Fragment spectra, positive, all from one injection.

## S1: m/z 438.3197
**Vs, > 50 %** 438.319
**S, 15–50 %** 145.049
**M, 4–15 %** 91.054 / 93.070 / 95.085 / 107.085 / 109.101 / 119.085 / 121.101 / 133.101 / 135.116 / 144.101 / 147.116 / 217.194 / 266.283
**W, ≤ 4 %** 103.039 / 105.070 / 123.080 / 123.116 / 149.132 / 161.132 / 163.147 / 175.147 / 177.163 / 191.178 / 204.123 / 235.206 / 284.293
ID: A weak lead: CAR 18:3;O, C25H43NO5, [M+H]+. Observed at 528 s.
Peaks:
  91.054 = C7H7+
  93.070 = C7H9+
  95.085 = C7H11+
  103.039 = C4H7O3+
  105.070 = C8H9+
  107.085 = C8H11+
  109.101 = C8H13+
  119.085 = C9H11+
  121.101 = C9H13+
  123.080 = C8H11O+
  123.116 = C9H15+
  133.101 = C10H13+
  135.116 = C10H15+
  144.101 = C7H14NO2+
  145.049 = C6H9O4+
  147.116 = C11H15+
  149.132 = C11H17+
  161.132 = C12H17+
  163.147 = C12H19+
  175.147 = C13H19+
  177.163 = C13H21+
  191.178 = C14H23+
  204.123 = C9H18NO4+
  217.194 = C16H25+
  235.206 = C16H27O+
  266.283 = C18H36N+
  284.293 = C18H38NO+
  438.319 = precursor

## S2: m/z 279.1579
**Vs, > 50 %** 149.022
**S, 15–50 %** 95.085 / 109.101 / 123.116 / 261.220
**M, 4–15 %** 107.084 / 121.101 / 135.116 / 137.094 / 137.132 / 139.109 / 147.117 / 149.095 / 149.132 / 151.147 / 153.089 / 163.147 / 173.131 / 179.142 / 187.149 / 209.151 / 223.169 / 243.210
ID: Ion C16H23O4+, likely [M+H]+ of C16H22O4; structure open. Likely class: Benzene and substituted derivatives. A better scan would help confirm this. Observed at 571 s.
Possible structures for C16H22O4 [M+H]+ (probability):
  28% Dibutyl phthalate, CCCCOC(=O)c1ccccc1C(=O)OCCCC
  8% Diisobutyl phthalate, CC(C)COC(=O)c1ccccc1C(=O)OCC(C)C
  3% MEHP, CCCCC(CC)COC(=O)c1ccccc1C(=O)O
  61% none of these
Peaks:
  95.085 = C7H11+
  109.101 = C8H13+
  121.101 = C9H13+
  123.116 = C9H15+
  135.116 = C10H15+
  137.132 = C10H17+
  147.117 = C11H15+
  149.022 = C8H5O3+
  149.095 = C10H13O+
  149.132 = C11H17+
  151.147 = C11H19+
  173.131 = C13H17+
  179.142 = C12H19O+
  223.169 = C14H23O2+ (loss of C2O2)

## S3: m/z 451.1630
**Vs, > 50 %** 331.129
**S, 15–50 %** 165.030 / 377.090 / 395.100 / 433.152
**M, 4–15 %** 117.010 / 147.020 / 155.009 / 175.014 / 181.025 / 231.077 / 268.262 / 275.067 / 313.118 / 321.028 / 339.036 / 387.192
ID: Precursor loses H2O to 433.152, C4H8 to 395.100. Formula candidates: C19H33O8P2+ (93% of fragment height). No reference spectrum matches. Observed at 580 s.

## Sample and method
Sample origin: Mus musculus
Mass spectrometer: LTQ Orbitrap Velos Pro
Material: lung
Method: lipidomics LC-MS/MS positive mode, LTQ Orbitrap Velos Pro
Time: 2 days
Title: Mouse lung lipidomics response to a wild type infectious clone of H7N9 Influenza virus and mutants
Keywords: omics, lipidomics, H7N9
Repository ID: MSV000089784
